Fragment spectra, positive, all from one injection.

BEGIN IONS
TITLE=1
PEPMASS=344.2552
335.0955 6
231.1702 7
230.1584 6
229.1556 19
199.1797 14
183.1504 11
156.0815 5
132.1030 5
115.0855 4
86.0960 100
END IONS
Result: Composition C17H34N3O4+; not identified further. A better scan would help confirm this. It comes off at 153 s.
Peak assignments: 86.0960 = C5H12N+ | 156.0815 = C11H10N+ | 199.1797 = C11H23N2O+ | 231.1702 = C11H23N2O3+
Possible structures for C17H33N3O4 [M+H]+ (probability): Leu-Leu-Val, CC(C)CC(N)C(=O)NC(CC(C)C)C(=O)NC(C(=O)O)C(C)C 14% | Ile-Ile-Val, CCC(C)C(N)C(=O)NC(C(=O)NC(C(=O)O)C(C)C)C(C)CC 10% | Leu-Ile-Val, CCC(C)C(NC(=O)C(N)CC(C)C)C(=O)NC(C(=O)O)C(C)C 9% | Ile-Leu-Val, CCC(C)C(N)C(=O)NC(CC(C)C)C(=O)NC(C(=O)O)C(C)C 5% | other 62%

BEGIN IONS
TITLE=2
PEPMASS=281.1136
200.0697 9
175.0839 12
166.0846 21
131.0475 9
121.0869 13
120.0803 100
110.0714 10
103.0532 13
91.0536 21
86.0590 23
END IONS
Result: Tentatively Asp-Phe, NC(CC(=O)O)C(=O)NC(Cc1ccccc1)C(=O)O or a related isomer (C13H16N2O5, [M+H]+). Class: Carboxylic acids and derivatives. It comes off at 129 s.
Peak assignments: 86.0590 = C4H8NO+ | 91.0536 = C7H7+ | 103.0532 = C8H7+ | 120.0803 = C8H10N+ | 200.0697 = C12H10NO2+ (loss of CH7NO3)
Possible structures for C13H16N2O5 [M+H]+ (probability): Asp-Phe, NC(CC(=O)O)C(=O)NC(Cc1ccccc1)C(=O)O 56% | H-phe-asp-oh, NC(Cc1ccccc1)C(=O)NC(CC(=O)O)C(=O)O 24% | other 20%

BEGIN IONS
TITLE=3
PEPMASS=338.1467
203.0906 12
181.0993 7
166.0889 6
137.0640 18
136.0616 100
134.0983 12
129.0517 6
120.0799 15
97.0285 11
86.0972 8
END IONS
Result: Likely formula C14H19N5O5 ([M+H]+, ion C14H20N5O5+). Class: Purine nucleosides. It comes off at 157 s.
Peak assignments: 86.0972 = C5H12N+ | 97.0285 = C5H5O2+ | 120.0799 = C8H10N+ | 136.0616 = C5H6N5+ | 203.0906 = C9H15O5+
Possible structures for C14H19N5O5 [M+H]+ (probability): CCCC(=O)OCC1OC(n2cnc3c(N)ncnc32)C(O)C1O 11% | CCCC(=O)OC1C(O)C(CO)OC1n1cnc2c(N)ncnc21 11% | CCOC(=O)CCC1OC(n2cnc3c(N)ncnc32)C(O)C1O 9% | CCOC1(C)OC2C(CO)OC(n3cnc4c(N)ncnc43)C2O1 6% | CC(C)C(=O)OC1C(CO)OC(n2cnc3c(N)ncnc32)C1O 3% | other 60%

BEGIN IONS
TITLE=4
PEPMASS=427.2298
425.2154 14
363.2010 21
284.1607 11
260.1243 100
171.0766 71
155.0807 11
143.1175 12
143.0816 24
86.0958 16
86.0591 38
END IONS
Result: Formula candidates: C18H31N6O6+ (94% of fragment height). By mass alone: 143.0816 C6H11N2O2+, 86.0958 C5H12N+. It comes off at 137 s.

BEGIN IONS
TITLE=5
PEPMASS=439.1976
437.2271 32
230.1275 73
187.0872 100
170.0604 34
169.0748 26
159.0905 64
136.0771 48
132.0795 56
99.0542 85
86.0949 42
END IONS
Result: Likely formula C23H26N4O5 ([M+H]+, ion C23H27N4O5+). It comes off at 154 s.
Peak assignments: 99.0542 = C4H7N2O+ | 159.0905 = C10H11N2+ | 170.0604 = C11H8NO+ | 187.0872 = C11H11N2O+ | 230.1275 = C13H16N3O+
Possible structures for C23H26N4O5 [M+H]+ (probability): CC(N)C(=O)NC(Cc1c[nH]c2ccccc12)C(=O)NC(Cc1ccc(O)cc1)C(=O)O 14% | CC(NC(=O)C(N)Cc1c[nH]c2ccccc12)C(=O)NC(Cc1ccc(O)cc1)C(=O)O 5% | Cc1ccc([N+](=O)[O-])cc1NC(=O)C(Cc1c[nH]c2ccccc12)NC(=O)OC(C)(C)C 4% | other 77%

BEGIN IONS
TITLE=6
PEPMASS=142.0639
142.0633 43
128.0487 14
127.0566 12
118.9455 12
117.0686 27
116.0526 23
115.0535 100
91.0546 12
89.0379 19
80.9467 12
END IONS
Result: Neutral losses: HCN to 115.0535. By mass alone: 128.0487 C9H6N+, 115.0535 C9H7+, 91.0546 C7H7+, 89.0379 C7H5+. It comes off at 128 s.

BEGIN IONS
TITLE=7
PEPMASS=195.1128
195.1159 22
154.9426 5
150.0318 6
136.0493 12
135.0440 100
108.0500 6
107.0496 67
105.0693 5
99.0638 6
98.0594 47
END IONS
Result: Composition C10H15N2O2+; not identified further. A better scan would help confirm this. It comes off at 132 s.
Peak assignments: 98.0594 = C5H8NO+ (loss of C5H7NO) | 105.0693 = C8H9+ (loss of C2H6N2O2) | 107.0496 = C7H7O+ (loss of C3H8N2O) | 135.0440 = C8H7O2+ (loss of C2H8N2)
Possible structures for C10H14N2O2 [M+H]+ (probability): 2-aminoethyl 4-(aminomethyl)benzoate, NCCOC(=O)c1ccc(CN)cc1 5% | N-(2-aminoethyl)-2-(4-hydroxyphenyl)acetamide, NCCNC(=O)Cc1ccc(O)cc1 3% | 4-[(2-aminoethylamino)methyl]benzoic acid, NCCNCc1ccc(C(=O)O)cc1 3% | other 89%

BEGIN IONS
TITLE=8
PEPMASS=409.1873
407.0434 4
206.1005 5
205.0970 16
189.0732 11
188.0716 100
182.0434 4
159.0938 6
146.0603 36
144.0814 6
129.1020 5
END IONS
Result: Composition C22H25N4O4+; not identified further. A better scan would help confirm this. It comes off at 125 s.

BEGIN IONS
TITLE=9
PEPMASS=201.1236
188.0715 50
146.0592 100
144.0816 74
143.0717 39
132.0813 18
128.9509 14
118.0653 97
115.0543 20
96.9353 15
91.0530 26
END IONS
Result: Best ion formula, uncertain: C9H17N2O3+. Some main peaks are unassigned, so the spectrum may be mixed. It comes off at 125 s.

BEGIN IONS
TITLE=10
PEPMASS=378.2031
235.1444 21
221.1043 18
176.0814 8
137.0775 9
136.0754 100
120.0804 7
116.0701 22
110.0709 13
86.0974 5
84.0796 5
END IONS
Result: Likely Tyr-Val-Pro, CC(C)C(NC(=O)C(N)Cc1ccc(O)cc1)C(=O)N1CCCC1C(=O)O or a close isomer (C19H27N3O5, [M+H]+). Class: Carboxylic acids and derivatives. It comes off at 141 s.
Peak assignments: 110.0709 = C5H8N3+ | 116.0701 = C5H10NO2+ | 120.0804 = C8H10N+ | 136.0754 = C8H10NO+ | 176.0814 = C9H10N3O+ | 221.1043 = C12H15NO3+• | 235.1444 = C13H19N2O2+
Possible structures for C19H27N3O5 [M+H]+ (probability): Tyr-Val-Pro, CC(C)C(NC(=O)C(N)Cc1ccc(O)cc1)C(=O)N1CCCC1C(=O)O 75% | other 25%

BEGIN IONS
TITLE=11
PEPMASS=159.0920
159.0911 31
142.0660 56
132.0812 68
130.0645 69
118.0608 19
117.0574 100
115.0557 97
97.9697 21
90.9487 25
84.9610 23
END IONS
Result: Composition C10H11N2+; not identified further. A better scan would help confirm this. It comes off at 123 s.

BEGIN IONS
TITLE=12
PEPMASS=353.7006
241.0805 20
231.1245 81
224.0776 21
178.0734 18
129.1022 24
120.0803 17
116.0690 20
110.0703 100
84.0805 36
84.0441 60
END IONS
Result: By mass alone: 129.1022 C6H13N2O+, 120.0803 C8H10N+, 110.0703 C5H8N3+, 84.0805 C5H10N+, 84.0441 C4H6NO+. It comes off at 132 s.

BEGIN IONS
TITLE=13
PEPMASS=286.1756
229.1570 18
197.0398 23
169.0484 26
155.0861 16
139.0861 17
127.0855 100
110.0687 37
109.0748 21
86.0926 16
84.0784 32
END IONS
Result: Composition C13H24N3O4+; not identified further. A better scan would help confirm this. It comes off at 132 s.

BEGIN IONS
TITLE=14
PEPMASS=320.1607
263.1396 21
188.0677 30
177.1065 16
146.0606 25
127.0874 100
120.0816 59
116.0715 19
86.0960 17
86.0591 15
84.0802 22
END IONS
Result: Best ion formula, uncertain: C16H22N3O4+. A better scan would help confirm this. It comes off at 146 s.

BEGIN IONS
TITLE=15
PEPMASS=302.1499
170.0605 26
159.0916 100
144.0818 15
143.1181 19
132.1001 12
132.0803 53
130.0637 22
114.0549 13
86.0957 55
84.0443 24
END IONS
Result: Likely trp-pro, NC(Cc1c[nH]c2ccccc12)C(=O)N1CCCC1C(=O)O or a close isomer (C16H19N3O3, [M+H]+). Class: Carboxylic acids and derivatives. It comes off at 151 s.
Peak assignments: 84.0443 = C4H6NO+ | 86.0957 = C5H12N+ | 114.0549 = C5H8NO2+ | 132.0803 = C9H10N+ | 143.1181 = C7H15N2O+ | 159.0916 = C10H11N2+ | 170.0605 = C11H8NO+
Possible structures for C16H19N3O3 [M+H]+ (probability): trp-pro, NC(Cc1c[nH]c2ccccc12)C(=O)N1CCCC1C(=O)O 76% | other 24%

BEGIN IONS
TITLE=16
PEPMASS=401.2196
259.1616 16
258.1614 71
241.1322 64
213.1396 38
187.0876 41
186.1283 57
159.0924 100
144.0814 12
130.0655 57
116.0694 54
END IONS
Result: Likely CC(C)C(NC(=O)C(N)Cc1c[nH]c2ccccc12)C(=O)N1CCCC1C(=O)O or a close isomer (C21H28N4O4, [M+H]+). Class: Carboxylic acids and derivatives. It comes off at 153 s.
Peak assignments: 130.0655 = C9H8N+ | 144.0814 = C10H10N+ | 159.0924 = C10H11N2+ | 186.1283 = C13H16N+ | 241.1322 = C15H17N2O+ | 258.1614 = C17H22O2+•
Possible structures for C21H28N4O4 [M+H]+ (probability): CC(C)C(NC(=O)C(N)Cc1c[nH]c2ccccc12)C(=O)N1CCCC1C(=O)O 72% | other 28%

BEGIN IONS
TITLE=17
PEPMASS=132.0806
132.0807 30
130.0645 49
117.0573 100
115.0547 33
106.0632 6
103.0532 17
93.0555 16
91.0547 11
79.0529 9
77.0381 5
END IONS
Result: Composition C9H10N+; not identified further. A better scan would help confirm this. It comes off at 125 s.
Peak assignments: 77.0381 = C6H5+ (loss of C3H5N) | 91.0547 = C7H7+ (loss of C2H3N) | 103.0532 = C8H7+ (loss of CH3N) | 115.0547 = C9H7+ (loss of NH3) | 117.0573 = C8H7N+• | 132.0807 = precursor

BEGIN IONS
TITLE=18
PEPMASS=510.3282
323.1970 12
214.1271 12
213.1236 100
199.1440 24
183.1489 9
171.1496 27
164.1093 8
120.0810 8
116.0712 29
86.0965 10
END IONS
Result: Likely CC(C)C(N)C(=O)NC(C(=O)NC(C(=O)N1CCCC1C(=O)N1CCCC1C(=O)O)C(C)C)C(C)C or a close isomer (C25H43N5O6, [M+H]+). Class: Polypeptides. It comes off at 145 s.
Peak assignments: 86.0965 = C5H12N+ | 116.0712 = C5H10NO2+ | 120.0810 = C8H10N+ | 171.1496 = C9H19N2O+ | 183.1489 = C10H19N2O+ | 199.1440 = C10H19N2O2+ | 213.1236 = C10H17N2O3+ | 323.1970 = C17H27N2O4+
Possible structures for C25H43N5O6 [M+H]+ (probability): CC(C)C(N)C(=O)NC(C(=O)NC(C(=O)N1CCCC1C(=O)N1CCCC1C(=O)O)C(C)C)C(C)C 72% | other 28%

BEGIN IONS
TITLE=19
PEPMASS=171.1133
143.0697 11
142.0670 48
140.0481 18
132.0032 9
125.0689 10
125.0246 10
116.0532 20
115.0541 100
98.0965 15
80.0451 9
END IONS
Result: Composition C8H15N2O2+; not identified further. A better scan would help confirm this. Some main peaks are unassigned, so the spectrum may be mixed. It comes off at 124 s.

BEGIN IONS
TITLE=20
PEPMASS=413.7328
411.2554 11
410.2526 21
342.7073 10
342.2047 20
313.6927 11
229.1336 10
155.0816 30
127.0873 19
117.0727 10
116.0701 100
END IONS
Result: By mass alone: 155.0816 C7H11N2O2+, 116.0701 C5H10NO2+. It comes off at 148 s.

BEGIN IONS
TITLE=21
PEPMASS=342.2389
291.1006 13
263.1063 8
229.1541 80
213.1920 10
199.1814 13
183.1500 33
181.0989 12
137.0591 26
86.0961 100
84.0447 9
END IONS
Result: Likely formula C17H31N3O4 ([M+H]+, ion C17H32N3O4+). Class: Carboxylic acids and derivatives. It comes off at 155 s.
Peak assignments: 84.0447 = C4H6NO+ | 86.0961 = C5H12N+ | 137.0591 = C8H9O2+ | 229.1541 = C11H21N2O3+
Possible structures for C17H31N3O4 [M+H]+ (probability): Ile-Ile-Pro, CCC(C)C(N)C(=O)NC(C(=O)N1CCCC1C(=O)O)C(C)CC 14% | diprotin A, CCC(C)C(N)C(=O)N1CCCC1C(=O)NC(C(=O)O)C(C)CC 10% | Ile-Leu-Pro, CCC(C)C(N)C(=O)NC(CC(C)C)C(=O)N1CCCC1C(=O)O 7% | Ile-Pro-Leu, CCC(C)C(N)C(=O)N1CCCC1C(=O)NC(CC(C)C)C(=O)O 3% | other 66%

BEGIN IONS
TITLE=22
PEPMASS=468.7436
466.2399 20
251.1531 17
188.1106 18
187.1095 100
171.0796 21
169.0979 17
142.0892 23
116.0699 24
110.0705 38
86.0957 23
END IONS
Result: By mass alone: 116.0699 C5H10NO2+, 110.0705 C5H8N3+, 86.0957 C5H12N+. It comes off at 155 s.

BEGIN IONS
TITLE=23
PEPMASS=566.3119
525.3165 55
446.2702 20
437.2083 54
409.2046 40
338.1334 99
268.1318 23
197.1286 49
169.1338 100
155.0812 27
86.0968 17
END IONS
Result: By mass alone: 169.1338 C9H17N2O+, 155.0812 C7H11N2O2+, 86.0968 C5H12N+. It comes off at 159 s.

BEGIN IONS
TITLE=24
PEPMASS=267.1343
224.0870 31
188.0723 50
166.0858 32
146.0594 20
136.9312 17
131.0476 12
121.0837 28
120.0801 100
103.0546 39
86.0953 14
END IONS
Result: Best ion formula, uncertain: C13H19N2O4+. Class: Carboxylic acids and derivatives. It comes off at 126 s.
Peak assignments: 86.0953 = C5H12N+ | 103.0546 = C8H7+ | 120.0801 = C8H10N+ | 146.0594 = C9H8NO+ | 166.0858 = C9H12NO2+

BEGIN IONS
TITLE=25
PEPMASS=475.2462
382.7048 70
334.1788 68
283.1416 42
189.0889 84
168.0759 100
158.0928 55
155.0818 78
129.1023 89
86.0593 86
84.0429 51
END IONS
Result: By mass alone: 168.0759 C7H10N3O2+, 129.1023 C6H13N2O+, 86.0593 C4H8NO+. It comes off at 133 s.

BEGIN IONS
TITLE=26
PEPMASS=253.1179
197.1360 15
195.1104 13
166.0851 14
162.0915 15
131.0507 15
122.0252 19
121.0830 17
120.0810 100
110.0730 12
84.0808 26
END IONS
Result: Likely formula C12H16N2O4 ([M+H]+, ion C12H17N2O4+). Class: Carboxylic acids and derivatives. It comes off at 130 s.
Peak assignments: 84.0808 = C5H10N+ | 120.0810 = C8H10N+ | 162.0915 = C10H12NO+ (loss of C2H5NO3) | 166.0851 = C9H12NO2+ (loss of C3H5NO2)

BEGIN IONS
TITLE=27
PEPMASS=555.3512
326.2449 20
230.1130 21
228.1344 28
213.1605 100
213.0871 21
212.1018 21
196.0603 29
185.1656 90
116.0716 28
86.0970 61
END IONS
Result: Likely formula C26H46N6O7 ([M+H]+, ion C26H47N6O7+). Class: Polypeptides. It comes off at 151 s.
Peak assignments: 86.0970 = C5H12N+ | 196.0603 = C9H10NO4+ | 212.1018 = C9H14N3O3+ | 228.1344 = C10H18N3O3+ | 230.1130 = C9H16N3O4+

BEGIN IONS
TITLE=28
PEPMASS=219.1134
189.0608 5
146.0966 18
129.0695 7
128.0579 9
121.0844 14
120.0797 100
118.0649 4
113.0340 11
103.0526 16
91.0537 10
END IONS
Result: Likely formula C12H14N2O2 ([M+H]+, ion C12H15N2O2+). Class: Carboxylic acids and derivatives. A better scan would help confirm this. It comes off at 153 s.
Peak assignments: 91.0537 = C7H7+ | 113.0340 = C4H5N2O2+ | 118.0649 = C8H8N+ | 120.0797 = C8H10N+ (loss of C4H5NO2) | 129.0695 = C10H9+ (loss of C2H6N2O2) | 146.0966 = C10H12N+ (loss of C2H3NO2)
Possible structures for C12H14N2O2 [M+H]+ (probability): Cyclo(L-Phe-Ala), CC1NC(=O)C(Cc2ccccc2)NC1=O 47% | other 53%

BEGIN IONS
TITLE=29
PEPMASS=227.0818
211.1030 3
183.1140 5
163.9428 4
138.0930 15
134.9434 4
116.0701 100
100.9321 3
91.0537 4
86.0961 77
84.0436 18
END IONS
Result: Unassigned. It comes off at 128 s.

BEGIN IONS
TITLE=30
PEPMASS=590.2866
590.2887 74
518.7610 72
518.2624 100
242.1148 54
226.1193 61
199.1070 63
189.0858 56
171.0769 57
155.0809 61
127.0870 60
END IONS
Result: By mass alone: 127.0870 C6H11N2O+. It comes off at 136 s.

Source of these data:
Organism or sample type: Bacteroides fragilis
MS platform: maXis
Study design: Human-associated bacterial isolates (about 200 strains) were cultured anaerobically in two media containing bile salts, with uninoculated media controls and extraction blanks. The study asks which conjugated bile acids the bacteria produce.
This injection: extract: methanol; strain: Bacteroides fragilis CL05T00C42; method: polar C18 reverse phase, positive ESI, maXis Q-ToF; time: 72 h anaerobic incubation; medium: fecal culture medium with bile salts; material: bacterial culture
Project: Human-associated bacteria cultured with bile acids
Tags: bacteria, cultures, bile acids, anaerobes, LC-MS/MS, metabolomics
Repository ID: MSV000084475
